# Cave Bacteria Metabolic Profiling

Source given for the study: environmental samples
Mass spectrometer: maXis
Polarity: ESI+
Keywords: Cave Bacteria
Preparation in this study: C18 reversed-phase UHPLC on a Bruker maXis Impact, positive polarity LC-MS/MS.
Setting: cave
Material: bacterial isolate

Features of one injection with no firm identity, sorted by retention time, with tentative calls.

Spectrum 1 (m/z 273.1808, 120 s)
84.079 73 [C5H10N+]
86.098 136 [C5H12N+]
96.081 145 [C6H10N+]
100.074 91 [C5H10NO+]
103.053 84 [C8H7+]
120.080 438 [C8H10N+]
124.076 690 [C7H10NO+]
125.054 123 [C2H9N2O4+]
129.102 107 [C6H13N2O+]
140.003 102
142.086 358 [C7H12NO2+]
158.095 78
160.097 1000 [C7H14NO3+]
161.097 197 [C11H13O+]
175.071 89 [C6H11N2O4+ (loss of C7H14)]
213.082 105
231.112 103
255.108 74
Best ion formula, uncertain: C13H25N2O4+. Confidence 0.50.

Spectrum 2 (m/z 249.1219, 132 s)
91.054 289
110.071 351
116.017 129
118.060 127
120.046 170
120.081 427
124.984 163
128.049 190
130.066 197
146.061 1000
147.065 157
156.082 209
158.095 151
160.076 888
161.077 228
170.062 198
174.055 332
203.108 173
Neutral losses: C5H7NO3 to 120.081. Formula candidates: C13H17N2O3+ (74% of fragment height).

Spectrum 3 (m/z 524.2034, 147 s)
101.069 432
120.081 473 [C8H10N+]
133.062 340 [C4H9N2O3+]
166.085 527
185.056 831 [C7H9N2O4+]
226.082 354 [C9H12N3O4+]
230.077 932 [C8H12N3O5+]
231.064 539
231.110 281
244.092 361 [C9H14N3O5+]
248.087 661 [C8H14N3O6+]
261.123 1000 [C14H17N2O3+]
262.125 462
276.135 642 [C14H18N3O3+]
277.117 774
328.129 271
341.218 351
392.147 364 [C18H22N3O7+]
Likely formula C22H29N5O10 ([M+H]+, ion C22H30N5O10+). A better scan would help confirm this. Confidence 0.73.
Candidates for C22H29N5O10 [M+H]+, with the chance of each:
  0.12 NC(=O)CCC(NC(=O)C(CC(=O)O)NC(=O)C(N)CC(=O)O)C(=O)NC(Cc1ccccc1)C(=O)O (in silico)
  0.88 not listed

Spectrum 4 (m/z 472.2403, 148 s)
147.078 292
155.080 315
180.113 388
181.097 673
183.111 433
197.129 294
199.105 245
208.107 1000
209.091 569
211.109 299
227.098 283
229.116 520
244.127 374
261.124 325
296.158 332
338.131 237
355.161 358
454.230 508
Neutral losses: H2O to 454.230.

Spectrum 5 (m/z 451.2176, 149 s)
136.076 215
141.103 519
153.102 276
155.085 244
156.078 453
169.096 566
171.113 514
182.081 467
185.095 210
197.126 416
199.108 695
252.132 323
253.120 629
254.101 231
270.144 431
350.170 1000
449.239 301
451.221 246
Unassigned.

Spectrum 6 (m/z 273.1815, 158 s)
82.065 34
84.081 52 [C5H10N+]
86.097 46 [C5H12N+]
96.081 140 [C6H10N+]
100.076 64 [C5H10NO+]
103.053 28
110.072 49
112.087 35
120.082 81 [C8H10N+]
124.076 476 [C7H10NO+]
125.076 54
129.103 40
130.065 119 [C9H8N+]
130.086 29
142.086 223 [C7H12NO2+]
160.098 1000 [C7H14NO3+]
161.100 110
162.102 28
Likely formula C13H24N2O4 ([M+H]+, ion C13H25N2O4+). Confidence 0.90.
Candidates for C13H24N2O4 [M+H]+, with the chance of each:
  0.14 CC(C)CC(N)C(=O)N1CCCC1C(O)CC(=O)O (in silico)
  0.05 CCC(C)C(N)C(=O)N1CCCC1C(O)CC(=O)O (in silico)
  0.81 not listed

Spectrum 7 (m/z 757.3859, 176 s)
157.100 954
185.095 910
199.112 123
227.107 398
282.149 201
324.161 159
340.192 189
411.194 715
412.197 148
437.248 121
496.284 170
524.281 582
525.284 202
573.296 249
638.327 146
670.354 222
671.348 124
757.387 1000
Formula candidates: C47H53N2O7+ (100% of fragment height).

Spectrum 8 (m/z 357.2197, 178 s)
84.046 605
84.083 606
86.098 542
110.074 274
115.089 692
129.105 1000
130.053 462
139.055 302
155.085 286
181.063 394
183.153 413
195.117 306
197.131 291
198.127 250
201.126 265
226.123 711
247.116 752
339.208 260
Neutral losses: H2O to 339.208. Small ions: 86.098 C5H12N+, 84.046 C4H6NO+. Commonly read as 86.098 (leucine or isoleucine immonium), 84.046 (glutamate or glutamine fragment), though other structures fit.

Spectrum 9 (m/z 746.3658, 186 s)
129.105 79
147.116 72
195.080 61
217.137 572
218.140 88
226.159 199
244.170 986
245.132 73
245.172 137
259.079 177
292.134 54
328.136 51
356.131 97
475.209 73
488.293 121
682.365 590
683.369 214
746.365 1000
No annotation.

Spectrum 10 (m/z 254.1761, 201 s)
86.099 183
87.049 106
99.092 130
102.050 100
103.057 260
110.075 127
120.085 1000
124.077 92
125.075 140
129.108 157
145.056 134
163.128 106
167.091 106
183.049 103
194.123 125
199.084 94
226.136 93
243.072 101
Small ions: 124.077 C7H10NO+.

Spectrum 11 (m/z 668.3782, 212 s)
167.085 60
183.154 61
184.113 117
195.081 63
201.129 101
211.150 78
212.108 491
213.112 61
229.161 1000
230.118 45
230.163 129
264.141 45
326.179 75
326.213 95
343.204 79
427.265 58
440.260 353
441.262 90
Formula candidates: C36H55NNaO9+ (96% of fragment height).

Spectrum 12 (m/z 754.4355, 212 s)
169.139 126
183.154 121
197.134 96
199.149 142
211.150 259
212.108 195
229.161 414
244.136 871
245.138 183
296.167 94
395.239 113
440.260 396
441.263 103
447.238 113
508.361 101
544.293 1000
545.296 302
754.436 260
Formula candidates: C39H64NO13+ (92% of fragment height).

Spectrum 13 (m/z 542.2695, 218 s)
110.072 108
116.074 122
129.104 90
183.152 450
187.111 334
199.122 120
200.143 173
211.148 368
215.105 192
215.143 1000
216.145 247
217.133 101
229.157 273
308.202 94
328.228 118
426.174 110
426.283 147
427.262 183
Small ions: 129.104 C6H13N2O+.

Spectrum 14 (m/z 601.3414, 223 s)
127.088 311 [C6H11N2O+]
132.083 155 [C9H10N+]
155.084 501 [C12H11+]
169.136 356
183.152 1000
197.132 173 [C15H17+]
201.141 308
211.147 714 [C16H19+]
217.135 197 [C13H17N2O+]
229.137 207
229.154 194 [C11H21N2O3+]
245.130 237
257.130 220
279.138 321
284.141 213
300.195 722
301.196 171
399.208 158 [C19H31N2O7+]
Likely formula C30H44N6O7 ([M+H]+, ion C30H45N6O7+). Confidence 0.97.

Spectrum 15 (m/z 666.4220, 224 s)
183.151 957 [C10H19N2O+]
211.146 864
212.105 701
212.148 117
308.164 136
309.157 192
325.189 496
326.199 121
342.241 708
343.245 146
394.250 173
422.241 303
456.285 183
507.333 136
535.327 199
553.336 312
554.332 152
666.423 1000 [C32H56N7O8+ (precursor)]
Best ion formula, uncertain: C32H56N7O8+. A better scan would help confirm this. Confidence 0.67.

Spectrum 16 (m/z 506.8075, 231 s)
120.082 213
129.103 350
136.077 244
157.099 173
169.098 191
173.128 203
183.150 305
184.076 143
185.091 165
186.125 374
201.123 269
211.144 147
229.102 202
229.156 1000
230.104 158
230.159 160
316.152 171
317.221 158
No annotation.

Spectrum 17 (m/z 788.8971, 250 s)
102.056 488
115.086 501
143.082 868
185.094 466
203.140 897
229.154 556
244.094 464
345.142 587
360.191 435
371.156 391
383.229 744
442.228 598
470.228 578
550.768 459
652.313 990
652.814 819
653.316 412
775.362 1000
Small ions: 115.086 C5H11N2O+, 102.056 C4H8NO2+.

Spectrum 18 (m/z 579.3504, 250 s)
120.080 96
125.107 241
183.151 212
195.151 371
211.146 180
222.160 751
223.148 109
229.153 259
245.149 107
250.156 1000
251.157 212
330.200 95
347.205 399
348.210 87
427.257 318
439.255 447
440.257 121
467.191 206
No confident match or formula.

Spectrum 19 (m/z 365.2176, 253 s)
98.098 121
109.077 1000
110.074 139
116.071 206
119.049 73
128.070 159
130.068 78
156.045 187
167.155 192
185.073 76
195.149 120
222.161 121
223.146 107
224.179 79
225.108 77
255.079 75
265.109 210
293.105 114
Small ions: 116.071 C5H10NO2+, 98.098 C6H12N+.

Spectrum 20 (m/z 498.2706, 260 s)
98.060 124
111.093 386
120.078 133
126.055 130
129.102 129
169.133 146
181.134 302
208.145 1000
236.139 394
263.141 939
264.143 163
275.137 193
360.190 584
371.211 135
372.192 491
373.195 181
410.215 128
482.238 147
Small ions: 111.093 C6H11N2+. Formula candidates: C26H36N5O5+ (100% of fragment height).

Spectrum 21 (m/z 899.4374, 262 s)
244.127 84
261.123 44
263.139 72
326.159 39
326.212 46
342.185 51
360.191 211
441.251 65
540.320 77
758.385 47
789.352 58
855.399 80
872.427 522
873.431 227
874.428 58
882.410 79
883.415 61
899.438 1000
Neutral losses: NH3 to 882.410, HCN to 872.427.

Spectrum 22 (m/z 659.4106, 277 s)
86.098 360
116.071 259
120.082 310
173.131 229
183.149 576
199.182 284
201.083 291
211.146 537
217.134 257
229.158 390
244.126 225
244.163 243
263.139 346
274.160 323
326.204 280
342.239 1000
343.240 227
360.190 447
Small ions: 116.071 C5H10NO2+, 86.098 C5H12N+. Commonly read as 86.098 (leucine or isoleucine immonium), though other structures fit.

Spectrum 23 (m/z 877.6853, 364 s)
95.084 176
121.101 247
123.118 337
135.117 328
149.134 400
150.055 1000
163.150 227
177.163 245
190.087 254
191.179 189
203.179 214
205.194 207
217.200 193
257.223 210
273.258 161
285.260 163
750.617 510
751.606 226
Small ions: 163.150 C12H19+, 149.134 C11H17+, 123.118 C9H15+.

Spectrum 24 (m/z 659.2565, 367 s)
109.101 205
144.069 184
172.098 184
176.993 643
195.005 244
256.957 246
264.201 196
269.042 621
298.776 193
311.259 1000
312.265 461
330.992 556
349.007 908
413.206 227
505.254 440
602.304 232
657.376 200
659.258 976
Not annotated.

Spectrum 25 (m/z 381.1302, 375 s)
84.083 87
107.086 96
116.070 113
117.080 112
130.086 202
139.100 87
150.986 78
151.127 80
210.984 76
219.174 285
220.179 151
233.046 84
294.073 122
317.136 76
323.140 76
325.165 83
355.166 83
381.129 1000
Small ions: 116.070 C5H10NO2+, 84.083 C5H10N+. Commonly read as 84.083 (lysine or pipecolate immonium), though other structures fit.
